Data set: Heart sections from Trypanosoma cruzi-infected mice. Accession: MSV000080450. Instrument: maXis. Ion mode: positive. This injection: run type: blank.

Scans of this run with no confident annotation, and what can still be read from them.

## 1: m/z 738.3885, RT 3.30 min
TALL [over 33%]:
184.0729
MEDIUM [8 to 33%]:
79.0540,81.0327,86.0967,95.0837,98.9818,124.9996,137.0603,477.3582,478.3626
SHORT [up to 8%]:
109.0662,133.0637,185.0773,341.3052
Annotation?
Small ions: 86.0967 C5H12N+, 79.0540 C6H7+.

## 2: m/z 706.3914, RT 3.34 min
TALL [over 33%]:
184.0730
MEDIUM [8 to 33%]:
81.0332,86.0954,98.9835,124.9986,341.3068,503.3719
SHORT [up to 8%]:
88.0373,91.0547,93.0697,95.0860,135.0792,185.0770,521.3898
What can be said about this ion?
Ion C34H61NO12P+, likely [M+H]+ of C34H60NO12P; structure open. Class: Glycerophospholipids.
Fragment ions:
- 81.0332 C5H5O+
- 86.0954 C5H12N+
- 91.0547 C7H7+
- 93.0697 C7H9+
- 95.0860 C7H11+
- 98.9835 H4O4P+
- 135.0792 C9H11O+
- 341.3068 C24H39N+•
- 503.3719 C31H51O5+

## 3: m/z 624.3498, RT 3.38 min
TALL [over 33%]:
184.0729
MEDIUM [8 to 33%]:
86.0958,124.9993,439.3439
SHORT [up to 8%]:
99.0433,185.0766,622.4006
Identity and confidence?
A weak lead: PS 23:1;O, C29H54NO11P, [M+H]+.
Fragment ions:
- 86.0958 C5H12N+
- 99.0433 C5H7O2+

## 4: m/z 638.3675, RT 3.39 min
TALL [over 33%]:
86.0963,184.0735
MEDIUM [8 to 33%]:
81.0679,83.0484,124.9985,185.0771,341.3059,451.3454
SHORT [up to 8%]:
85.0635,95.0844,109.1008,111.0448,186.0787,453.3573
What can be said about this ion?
A weak lead: PS 24:1;O, C30H56NO11P, [M+H]+. This scan alone may not settle the call.
Fragment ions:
- 83.0484 C5H7O+
- 85.0635 C5H9O+
- 86.0963 C5H12N+
- 95.0844 C7H11+
- 109.1008 C8H13+
- 341.3059 C24H39N+•
- 453.3573 C27H49O5+

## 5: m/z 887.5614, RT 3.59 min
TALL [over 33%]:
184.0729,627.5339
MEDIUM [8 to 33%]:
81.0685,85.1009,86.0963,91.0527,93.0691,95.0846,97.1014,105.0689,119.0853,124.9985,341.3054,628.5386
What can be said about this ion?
Small ions: 119.0853 C9H11+, 105.0689 C8H9+, 97.1014 C7H13+, 95.0846 C7H11+, 93.0691 C7H9+, 86.0963 C5H12N+, 85.1009 C6H13+.

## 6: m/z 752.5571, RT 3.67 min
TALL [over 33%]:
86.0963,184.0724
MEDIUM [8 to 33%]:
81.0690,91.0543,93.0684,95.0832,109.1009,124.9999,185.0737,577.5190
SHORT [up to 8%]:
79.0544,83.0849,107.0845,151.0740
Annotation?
Tentative composition C43H79NO7P+. Class: Glycerophospholipids. This scan alone may not settle the call.
Fragment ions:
- 79.0544 C6H7+
- 81.0690 C6H9+
- 83.0849 C6H11+
- 86.0963 C5H12N+
- 91.0543 C7H7+
- 107.0845 C8H11+
- 109.1009 C8H13+
- 151.0740 C9H11O2+

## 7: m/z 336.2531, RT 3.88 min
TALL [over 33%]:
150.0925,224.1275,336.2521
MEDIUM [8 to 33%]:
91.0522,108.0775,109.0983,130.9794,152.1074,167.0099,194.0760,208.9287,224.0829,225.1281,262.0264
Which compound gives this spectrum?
Composition C20H34NO3+; not identified further.

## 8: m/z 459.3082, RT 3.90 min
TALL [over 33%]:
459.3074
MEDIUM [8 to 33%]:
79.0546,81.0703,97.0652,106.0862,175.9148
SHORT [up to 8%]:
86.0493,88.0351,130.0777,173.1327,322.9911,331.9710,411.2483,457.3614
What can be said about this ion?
Small ions: 173.1327 C13H17+, 106.0862 C4H12NO2+, 97.0652 C6H9O+, 81.0703 C6H9+, 79.0546 C6H7+.

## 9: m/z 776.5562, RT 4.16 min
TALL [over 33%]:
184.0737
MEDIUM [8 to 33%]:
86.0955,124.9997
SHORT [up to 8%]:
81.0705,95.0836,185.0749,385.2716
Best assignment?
Tentative composition C45H79NO7P+. This scan alone may not settle the call.

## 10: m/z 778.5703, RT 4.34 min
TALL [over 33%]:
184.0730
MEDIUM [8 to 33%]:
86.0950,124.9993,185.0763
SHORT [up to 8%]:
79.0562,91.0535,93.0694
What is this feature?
Tentative composition C45H81NO7P+. Class: Glycerophospholipids.
Fragment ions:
- 91.0535 C7H7+
- 93.0694 C7H9+

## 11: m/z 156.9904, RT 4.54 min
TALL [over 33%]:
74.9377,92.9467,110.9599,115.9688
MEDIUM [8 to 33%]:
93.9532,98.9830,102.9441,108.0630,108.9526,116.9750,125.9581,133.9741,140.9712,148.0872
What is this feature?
Likely inorganic or metal-containing ion.

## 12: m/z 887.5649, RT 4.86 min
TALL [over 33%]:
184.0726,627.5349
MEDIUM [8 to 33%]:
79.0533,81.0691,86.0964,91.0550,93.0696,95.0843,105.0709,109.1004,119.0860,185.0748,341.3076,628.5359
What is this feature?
Small ions: 109.1004 C8H13+, 95.0843 C7H11+, 93.0696 C7H9+, 86.0964 C5H12N+, 81.0691 C6H9+, 79.0533 C6H7+.

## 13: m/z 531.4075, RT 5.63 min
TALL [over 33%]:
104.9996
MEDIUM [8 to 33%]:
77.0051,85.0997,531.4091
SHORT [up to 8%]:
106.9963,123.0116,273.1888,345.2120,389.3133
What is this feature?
[M+H]+ of C30H58O5S; a weak lead is CCCCCCCCCCCCOC(=O)CCSCCC(=O)OCCCCCCC(O)CCCCC or something close to it. This scan alone may not settle the call.
Fragment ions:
- 77.0051 C2H5OS+
- 104.9996 C3H5O2S+
- 106.9963 C2H3O5+
- 531.4091 C30H59O5S+ precursor
Structure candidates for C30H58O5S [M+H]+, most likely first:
- 0.24 Didodecyl 3,3'-sulphinylbispropionate, CCCCCCCCCCCCOC(=O)CC[S+]([O-])CCC(=O)OCCCCCCCCCCCC
- 0.03 CCCCCCCCCCCCOC(=O)CCSCCC(=O)OCCCCCCC(O)CCCCC
- 0.73 other

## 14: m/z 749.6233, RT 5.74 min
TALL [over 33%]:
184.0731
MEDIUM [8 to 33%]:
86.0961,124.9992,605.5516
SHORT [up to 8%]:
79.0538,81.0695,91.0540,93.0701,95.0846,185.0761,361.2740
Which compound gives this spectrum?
Small ions: 95.0846 C7H11+, 93.0701 C7H9+, 91.0540 C7H7+, 86.0961 C5H12N+, 81.0695 C6H9+.

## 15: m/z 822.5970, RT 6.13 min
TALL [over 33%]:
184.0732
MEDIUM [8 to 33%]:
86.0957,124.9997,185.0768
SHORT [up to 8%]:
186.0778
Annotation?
Composition C47H85NO8P+; not identified further. This scan alone may not settle the call.
Fragment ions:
- 86.0957 C5H12N+
